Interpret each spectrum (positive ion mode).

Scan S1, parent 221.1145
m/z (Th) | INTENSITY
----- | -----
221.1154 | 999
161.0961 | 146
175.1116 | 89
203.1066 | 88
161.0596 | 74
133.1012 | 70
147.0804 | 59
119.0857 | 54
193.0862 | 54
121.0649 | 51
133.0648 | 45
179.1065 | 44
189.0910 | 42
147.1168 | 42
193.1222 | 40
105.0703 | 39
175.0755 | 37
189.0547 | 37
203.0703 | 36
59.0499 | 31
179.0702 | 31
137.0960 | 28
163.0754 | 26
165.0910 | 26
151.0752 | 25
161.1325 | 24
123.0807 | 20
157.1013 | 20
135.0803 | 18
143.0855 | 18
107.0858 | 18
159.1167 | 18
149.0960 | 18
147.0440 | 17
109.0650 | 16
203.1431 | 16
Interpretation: Ion C11H18NaO3+, likely [M+Na]+ of C11H18O3; structure open. This scan alone may not settle the call. Elutes at 5.9 min.
Annotated peaks: 59.0499 C3H7O+; 105.0703 C8H9+; 107.0858 C8H11+; 109.0650 C7H9O+; 119.0857 C9H11+; 121.0649 C8H9O+; 123.0807 C8H11O+; 133.0648 C9H9O+; 133.1012 C10H13+; 135.0803 C9H11O+; 137.0960 C9H13O+; 143.0855 C11H11+; 147.0804 C10H11O+; 147.1168 C11H15+; 149.0960 C10H13O+; 151.0752 C9H11O2+; 161.0961 C11H13O+; 165.0910 C10H13O2+; 179.1065 C11H15O2+; 221.1154 precursor

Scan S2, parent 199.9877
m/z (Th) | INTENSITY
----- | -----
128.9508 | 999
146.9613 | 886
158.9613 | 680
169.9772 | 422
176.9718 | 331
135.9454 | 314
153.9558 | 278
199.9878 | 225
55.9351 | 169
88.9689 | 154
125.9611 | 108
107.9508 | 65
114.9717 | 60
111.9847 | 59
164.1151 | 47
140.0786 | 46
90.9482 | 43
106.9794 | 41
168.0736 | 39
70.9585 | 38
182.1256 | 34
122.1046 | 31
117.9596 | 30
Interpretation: Reads as inorganic or metal-containing ion. Elutes at 6.0 min.

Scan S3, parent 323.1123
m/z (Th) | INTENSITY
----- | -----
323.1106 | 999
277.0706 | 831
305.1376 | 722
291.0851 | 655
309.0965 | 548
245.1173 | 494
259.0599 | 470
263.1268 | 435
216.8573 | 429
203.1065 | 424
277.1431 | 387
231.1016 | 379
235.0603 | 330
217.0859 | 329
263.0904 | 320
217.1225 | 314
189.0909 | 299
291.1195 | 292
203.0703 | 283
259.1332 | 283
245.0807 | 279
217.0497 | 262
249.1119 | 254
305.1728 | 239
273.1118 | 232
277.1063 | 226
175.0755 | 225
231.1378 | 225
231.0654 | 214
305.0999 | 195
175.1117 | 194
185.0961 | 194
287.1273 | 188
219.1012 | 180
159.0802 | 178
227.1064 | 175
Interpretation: Neutral losses: C2H6O to 277.0706, C2H2O3 to 249.1119. Small ions: 159.0802 C11H11O+. Elutes at 6.0 min.

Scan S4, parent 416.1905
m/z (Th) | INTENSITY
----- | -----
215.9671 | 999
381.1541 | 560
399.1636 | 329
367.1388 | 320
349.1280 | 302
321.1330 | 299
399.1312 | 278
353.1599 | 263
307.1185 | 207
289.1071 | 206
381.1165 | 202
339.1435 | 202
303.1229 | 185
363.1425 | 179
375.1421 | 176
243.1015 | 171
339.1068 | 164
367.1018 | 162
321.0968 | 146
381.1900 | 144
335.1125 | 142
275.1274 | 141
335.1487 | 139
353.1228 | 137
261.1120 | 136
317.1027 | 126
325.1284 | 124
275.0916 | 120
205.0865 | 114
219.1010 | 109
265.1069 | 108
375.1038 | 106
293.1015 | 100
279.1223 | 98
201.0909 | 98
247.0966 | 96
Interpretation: Ion C19H30NO9+, likely [M+NH4]+ of C19H26O9; structure open. Elutes at 6.0 min.
Annotated peaks: 201.0909 C13H13O2+; 205.0865 C12H13O3+; 219.1010 C13H15O3+; 265.1069 C14H17O5+; 275.1274 C16H19O4+; 279.1223 C15H19O5+; 289.1071 C16H17O5+; 303.1229 C17H19O5+; 307.1185 C16H19O6+; 317.1027 C17H17O6+; 321.0968 C16H17O7+; 321.1330 C17H21O6+; 325.1284 C16H21O7+; 335.1125 C17H19O7+; 335.1487 C18H23O6+; 339.1435 C17H23O7+; 349.1280 C18H21O7+; 353.1228 C17H21O8+; 353.1599 C18H25O7+; 367.1388 C18H23O8+; 381.1541 C19H25O8+

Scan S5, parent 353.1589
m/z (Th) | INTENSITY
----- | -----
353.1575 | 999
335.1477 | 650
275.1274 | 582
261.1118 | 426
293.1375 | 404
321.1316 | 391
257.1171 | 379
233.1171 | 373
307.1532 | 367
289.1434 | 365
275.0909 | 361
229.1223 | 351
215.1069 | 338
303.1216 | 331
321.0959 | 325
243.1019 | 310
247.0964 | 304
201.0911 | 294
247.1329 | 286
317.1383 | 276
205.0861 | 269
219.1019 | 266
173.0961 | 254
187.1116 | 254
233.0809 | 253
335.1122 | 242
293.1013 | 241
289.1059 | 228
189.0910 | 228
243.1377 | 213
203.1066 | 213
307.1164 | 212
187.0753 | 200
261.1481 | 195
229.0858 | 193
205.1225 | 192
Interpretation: Neutral losses: 2 H2O to 317.1383, CH2O2 to 307.1532, C2H4O2 to 293.1375, CH2O2 + H2O to 289.1434. Elutes at 6.0 min.

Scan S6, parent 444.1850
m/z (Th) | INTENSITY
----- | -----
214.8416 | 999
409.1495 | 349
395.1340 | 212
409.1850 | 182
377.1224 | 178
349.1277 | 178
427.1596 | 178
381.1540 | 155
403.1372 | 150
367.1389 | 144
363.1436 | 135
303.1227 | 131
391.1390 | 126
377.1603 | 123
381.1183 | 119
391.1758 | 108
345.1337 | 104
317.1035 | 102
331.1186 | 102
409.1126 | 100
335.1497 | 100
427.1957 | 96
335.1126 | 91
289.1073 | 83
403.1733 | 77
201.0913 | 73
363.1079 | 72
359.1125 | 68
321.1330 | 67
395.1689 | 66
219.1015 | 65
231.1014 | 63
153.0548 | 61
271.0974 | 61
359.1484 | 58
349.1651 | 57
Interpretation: The ion is C20H30NO10+. This scan alone may not settle the call. Elutes at 6.0 min.

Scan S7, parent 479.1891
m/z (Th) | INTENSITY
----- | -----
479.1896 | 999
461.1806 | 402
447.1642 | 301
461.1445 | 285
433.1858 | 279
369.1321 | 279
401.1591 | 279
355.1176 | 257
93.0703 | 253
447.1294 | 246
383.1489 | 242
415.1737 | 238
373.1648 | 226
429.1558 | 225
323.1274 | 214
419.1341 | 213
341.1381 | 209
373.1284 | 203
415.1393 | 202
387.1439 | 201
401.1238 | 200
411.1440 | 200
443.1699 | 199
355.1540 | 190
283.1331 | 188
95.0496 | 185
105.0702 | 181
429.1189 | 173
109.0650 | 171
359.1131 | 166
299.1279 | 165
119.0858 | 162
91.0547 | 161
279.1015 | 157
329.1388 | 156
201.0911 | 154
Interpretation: Tentative composition C24H31O10+. This scan alone may not settle the call. Elutes at 6.0 min.
Annotated peaks: 91.0547 C7H7+; 93.0703 C7H9+; 95.0496 C6H7O+; 105.0702 C8H9+; 109.0650 C7H9O+; 119.0858 C9H11+; 201.0911 C13H13O2+; 283.1331 C18H19O3+; 299.1279 C18H19O4+; 329.1388 C19H21O5+; 341.1381 C20H21O5+; 355.1540 C21H23O5+; 359.1131 C19H19O7+; 373.1284 C20H21O7+; 373.1648 C21H25O6+; 383.1489 C22H23O6+; 387.1439 C21H23O7+; 401.1238 C21H21O8+; 401.1591 C22H25O7+; 411.1440 C23H23O7+; 415.1393 C22H23O8+; 419.1341 C21H23O9+; 429.1558 C23H25O8+; 433.1858 C23H29O8+; 443.1699 C24H27O8+; 461.1806 C24H29O9+; 479.1896 precursor

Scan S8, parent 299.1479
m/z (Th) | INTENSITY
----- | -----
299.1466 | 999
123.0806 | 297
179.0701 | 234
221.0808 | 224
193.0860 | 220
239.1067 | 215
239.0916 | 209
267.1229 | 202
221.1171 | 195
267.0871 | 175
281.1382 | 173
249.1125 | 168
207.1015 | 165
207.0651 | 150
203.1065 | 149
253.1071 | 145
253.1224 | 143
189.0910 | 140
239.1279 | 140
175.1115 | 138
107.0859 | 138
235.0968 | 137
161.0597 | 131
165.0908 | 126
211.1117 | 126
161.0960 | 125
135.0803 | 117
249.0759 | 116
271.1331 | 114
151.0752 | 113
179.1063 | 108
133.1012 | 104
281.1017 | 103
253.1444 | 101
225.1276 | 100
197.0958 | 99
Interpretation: Likely calcium adduct ion: CaC9H27N2O6+. Elutes at 6.0 min.

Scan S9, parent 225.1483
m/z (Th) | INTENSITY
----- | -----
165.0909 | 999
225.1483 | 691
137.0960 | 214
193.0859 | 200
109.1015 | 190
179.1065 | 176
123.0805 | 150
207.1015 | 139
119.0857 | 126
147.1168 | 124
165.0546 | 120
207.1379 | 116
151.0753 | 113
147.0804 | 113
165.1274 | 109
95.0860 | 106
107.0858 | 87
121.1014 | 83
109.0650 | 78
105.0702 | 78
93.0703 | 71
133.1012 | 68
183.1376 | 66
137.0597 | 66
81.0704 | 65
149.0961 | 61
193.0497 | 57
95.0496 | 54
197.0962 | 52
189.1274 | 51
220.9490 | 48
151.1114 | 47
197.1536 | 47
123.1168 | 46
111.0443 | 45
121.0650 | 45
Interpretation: The ion is C13H21O3+. This scan alone may not settle the call. Elutes at 6.0 min.
Annotated peaks: 81.0704 C6H9+; 93.0703 C7H9+; 95.0496 C6H7O+; 95.0860 C7H11+; 105.0702 C8H9+; 107.0858 C8H11+; 109.0650 C7H9O+; 109.1015 C8H13+; 111.0443 C6H7O2+; 119.0857 C9H11+; 121.0650 C8H9O+; 121.1014 C9H13+; 123.0805 C8H11O+; 123.1168 C9H15+; 133.1012 C10H13+; 137.0597 C8H9O2+; 137.0960 C9H13O+; 147.0804 C10H11O+; 147.1168 C11H15+; 149.0961 C10H13O+; 151.0753 C9H11O2+; 151.1114 C10H15O+; 165.0909 C10H13O2+; 165.1274 C11H17O+; 179.1065 C11H15O2+; 183.1376 C11H19O2+; 189.1274 C13H17O+; 197.1536 C12H21O2+; 207.1379 C13H19O2+; 225.1483 precursor

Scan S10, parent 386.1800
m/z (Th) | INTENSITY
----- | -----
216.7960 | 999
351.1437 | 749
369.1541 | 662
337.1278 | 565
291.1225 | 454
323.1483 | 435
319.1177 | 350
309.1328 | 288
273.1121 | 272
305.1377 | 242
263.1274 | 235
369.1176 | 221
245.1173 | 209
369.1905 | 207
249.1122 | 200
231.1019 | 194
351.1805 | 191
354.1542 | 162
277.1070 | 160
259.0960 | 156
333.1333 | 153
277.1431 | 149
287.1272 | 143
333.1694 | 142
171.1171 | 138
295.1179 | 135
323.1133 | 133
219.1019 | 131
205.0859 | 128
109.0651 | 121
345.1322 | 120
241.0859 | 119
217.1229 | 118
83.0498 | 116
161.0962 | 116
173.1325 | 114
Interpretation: Ion C18H28NO8+, likely [M+NH4]+ of C18H24O8; structure open. Elutes at 6.1 min.
Annotated peaks: 83.0498 C5H7O+; 109.0651 C7H9O+; 161.0962 C11H13O+; 171.1171 C13H15+; 173.1325 C13H17+; 205.0859 C12H13O3+; 217.1229 C14H17O2+; 219.1019 C13H15O3+; 241.0859 C15H13O3+; 245.1173 C15H17O3+; 249.1122 C14H17O4+; 259.0960 C15H15O4+; 263.1274 C15H19O4+; 273.1121 C16H17O4+; 277.1070 C15H17O5+; 277.1431 C16H21O4+; 291.1225 C16H19O5+; 295.1179 C15H19O6+; 309.1328 C16H21O6+; 319.1177 C17H19O6+; 323.1133 C16H19O7+; 333.1333 C18H21O6+; 337.1278 C17H21O7+; 351.1437 C18H23O7+; 369.1541 C18H25O8+

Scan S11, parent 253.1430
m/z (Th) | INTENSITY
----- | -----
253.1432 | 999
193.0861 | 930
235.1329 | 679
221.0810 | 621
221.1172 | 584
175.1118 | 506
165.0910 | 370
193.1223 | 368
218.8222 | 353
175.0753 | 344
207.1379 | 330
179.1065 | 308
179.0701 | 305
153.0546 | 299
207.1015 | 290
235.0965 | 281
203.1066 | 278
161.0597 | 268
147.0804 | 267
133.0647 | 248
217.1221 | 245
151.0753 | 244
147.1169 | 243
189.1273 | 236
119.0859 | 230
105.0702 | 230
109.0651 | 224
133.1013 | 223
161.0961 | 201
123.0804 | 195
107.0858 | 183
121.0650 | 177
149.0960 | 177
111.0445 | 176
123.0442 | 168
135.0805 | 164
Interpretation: Ion C14H21O4+, likely [M+H]+ of C14H20O4; structure open. Elutes at 6.1 min.
Annotated peaks: 105.0702 C8H9+; 107.0858 C8H11+; 109.0651 C7H9O+; 111.0445 C6H7O2+; 119.0859 C9H11+; 121.0650 C8H9O+; 123.0442 C7H7O2+; 123.0804 C8H11O+; 133.0647 C9H9O+; 133.1013 C10H13+; 135.0805 C9H11O+; 147.0804 C10H11O+; 147.1169 C11H15+; 149.0960 C10H13O+; 151.0753 C9H11O2+; 153.0546 C8H9O3+; 161.0961 C11H13O+; 165.0910 C10H13O2+; 175.0753 C11H11O2+; 175.1118 C12H15O+; 179.0701 C10H11O3+; 179.1065 C11H15O2+; 189.1273 C13H17O+; 193.0861 C11H13O3+; 193.1223 C12H17O2+; 203.1066 C13H15O2+; 207.1015 C12H15O3+; 207.1379 C13H19O2+; 217.1221 C14H17O2+; 221.1172 C13H17O3+; 235.1329 C14H19O3+; 253.1432 precursor

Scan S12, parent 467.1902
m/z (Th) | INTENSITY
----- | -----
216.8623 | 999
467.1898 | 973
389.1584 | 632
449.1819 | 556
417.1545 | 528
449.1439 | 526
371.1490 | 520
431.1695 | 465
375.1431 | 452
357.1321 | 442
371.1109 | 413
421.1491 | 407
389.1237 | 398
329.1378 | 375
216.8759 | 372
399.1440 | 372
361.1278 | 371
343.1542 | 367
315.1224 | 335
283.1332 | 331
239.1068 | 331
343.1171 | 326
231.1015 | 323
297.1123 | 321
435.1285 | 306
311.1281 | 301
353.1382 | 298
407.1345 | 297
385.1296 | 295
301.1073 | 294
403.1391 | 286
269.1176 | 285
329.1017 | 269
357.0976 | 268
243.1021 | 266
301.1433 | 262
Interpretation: Ion C23H31O10+, likely [M+H]+ of C23H30O10; structure open. Elutes at 6.1 min.
Annotated peaks: 231.1015 C14H15O3+; 239.1068 C16H15O2+; 243.1021 C15H15O3+; 269.1176 C17H17O3+; 283.1332 C18H19O3+; 301.1073 C17H17O5+; 301.1433 C18H21O4+; 315.1224 C18H19O5+; 343.1542 C20H23O5+; 353.1382 C21H21O5+; 361.1278 C19H21O7+; 371.1490 C21H23O6+; 385.1296 C21H21O7+; 389.1237 C20H21O8+; 399.1440 C22H23O7+; 403.1391 C21H23O8+; 407.1345 C20H23O9+; 417.1545 C22H25O8+; 421.1491 C21H25O9+; 449.1819 C23H29O9+; 467.1898 precursor

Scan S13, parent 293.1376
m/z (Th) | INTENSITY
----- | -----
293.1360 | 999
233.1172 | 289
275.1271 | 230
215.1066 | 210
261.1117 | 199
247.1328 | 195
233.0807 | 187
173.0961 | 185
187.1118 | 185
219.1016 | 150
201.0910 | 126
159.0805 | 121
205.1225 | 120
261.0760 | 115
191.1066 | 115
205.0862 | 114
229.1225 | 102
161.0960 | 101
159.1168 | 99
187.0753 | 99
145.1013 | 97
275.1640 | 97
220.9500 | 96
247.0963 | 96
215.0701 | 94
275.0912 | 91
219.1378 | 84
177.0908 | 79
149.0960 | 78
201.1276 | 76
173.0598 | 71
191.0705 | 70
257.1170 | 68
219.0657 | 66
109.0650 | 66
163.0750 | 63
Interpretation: Neutral losses: H2O to 275.1271, CH4O to 261.1117, CH2O2 to 247.1328, C2H4O2 to 233.1172. Small ions: 161.0960 C11H13O+, 159.1168 C12H15+, 149.0960 C10H13O+, 145.1013 C11H13+, 109.0650 C7H9O+. Elutes at 6.1 min.

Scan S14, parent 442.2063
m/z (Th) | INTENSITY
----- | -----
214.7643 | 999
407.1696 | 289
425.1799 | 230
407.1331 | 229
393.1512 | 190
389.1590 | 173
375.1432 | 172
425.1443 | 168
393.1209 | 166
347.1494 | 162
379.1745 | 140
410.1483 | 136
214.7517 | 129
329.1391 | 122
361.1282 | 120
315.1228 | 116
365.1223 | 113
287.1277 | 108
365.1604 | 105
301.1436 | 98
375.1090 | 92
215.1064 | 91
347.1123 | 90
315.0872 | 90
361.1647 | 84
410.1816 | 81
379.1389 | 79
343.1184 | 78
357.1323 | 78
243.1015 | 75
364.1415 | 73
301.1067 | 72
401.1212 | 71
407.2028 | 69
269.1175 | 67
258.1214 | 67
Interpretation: Ion C21H32NO9+, likely [M+NH4]+ of C21H28O9; structure open. Elutes at 6.1 min.

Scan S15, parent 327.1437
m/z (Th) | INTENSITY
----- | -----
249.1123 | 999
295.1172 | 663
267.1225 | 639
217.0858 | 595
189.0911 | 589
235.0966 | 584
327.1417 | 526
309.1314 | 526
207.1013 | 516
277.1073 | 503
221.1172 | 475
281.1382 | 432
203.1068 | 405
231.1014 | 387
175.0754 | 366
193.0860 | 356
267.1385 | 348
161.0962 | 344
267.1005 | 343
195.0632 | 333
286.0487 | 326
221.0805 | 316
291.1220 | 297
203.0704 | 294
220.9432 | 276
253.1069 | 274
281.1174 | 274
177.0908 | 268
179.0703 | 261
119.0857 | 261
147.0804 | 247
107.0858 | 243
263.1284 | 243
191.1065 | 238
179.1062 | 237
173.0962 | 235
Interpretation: Ion C16H23O7+, likely [M+H]+ of C16H22O7; structure open. Elutes at 6.1 min.
Annotated peaks: 107.0858 C8H11+; 119.0857 C9H11+; 147.0804 C10H11O+; 161.0962 C11H13O+; 173.0962 C12H13O+; 175.0754 C11H11O2+; 177.0908 C11H13O2+; 179.0703 C10H11O3+; 179.1062 C11H15O2+; 189.0911 C12H13O2+; 191.1065 C12H15O2+; 193.0860 C11H13O3+; 203.1068 C13H15O2+; 207.1013 C12H15O3+; 217.0858 C13H13O3+; 221.0805 C12H13O4+; 221.1172 C13H17O3+; 231.1014 C14H15O3+; 235.0966 C13H15O4+; 249.1123 C14H17O4+; 253.1069 C13H17O5+; 263.1284 C15H19O4+; 267.1225 C14H19O5+; 277.1073 C15H17O5+; 281.1382 C15H21O5+; 295.1172 C15H19O6+; 327.1417 precursor

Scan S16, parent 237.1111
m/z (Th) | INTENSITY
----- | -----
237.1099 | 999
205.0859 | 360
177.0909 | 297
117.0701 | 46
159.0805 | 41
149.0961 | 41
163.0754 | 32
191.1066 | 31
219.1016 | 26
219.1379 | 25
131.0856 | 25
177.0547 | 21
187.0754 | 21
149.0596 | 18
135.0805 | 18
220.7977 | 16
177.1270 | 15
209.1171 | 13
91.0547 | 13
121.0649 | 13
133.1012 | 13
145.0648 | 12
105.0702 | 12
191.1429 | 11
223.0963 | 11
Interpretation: Formula candidates: C8H18ClN4O2+ (47% of fragment height). Neutral losses: CH4O to 205.0859, C2H4O2 to 177.0909. Small ions: 159.0805 C11H11O+, 149.0961 C10H13O+, 135.0805 C9H11O+, 131.0856 C10H11+, 117.0701 C9H9+. Elutes at 6.2 min.

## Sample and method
Source given for the study: environmental samples
Study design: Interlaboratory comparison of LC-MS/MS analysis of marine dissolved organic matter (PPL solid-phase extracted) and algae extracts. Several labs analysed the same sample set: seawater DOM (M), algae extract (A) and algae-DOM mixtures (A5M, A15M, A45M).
This injection: method: laboratory 8; material: algae extract 15% in marine DOM; extract: PPL solid-phase extraction
Data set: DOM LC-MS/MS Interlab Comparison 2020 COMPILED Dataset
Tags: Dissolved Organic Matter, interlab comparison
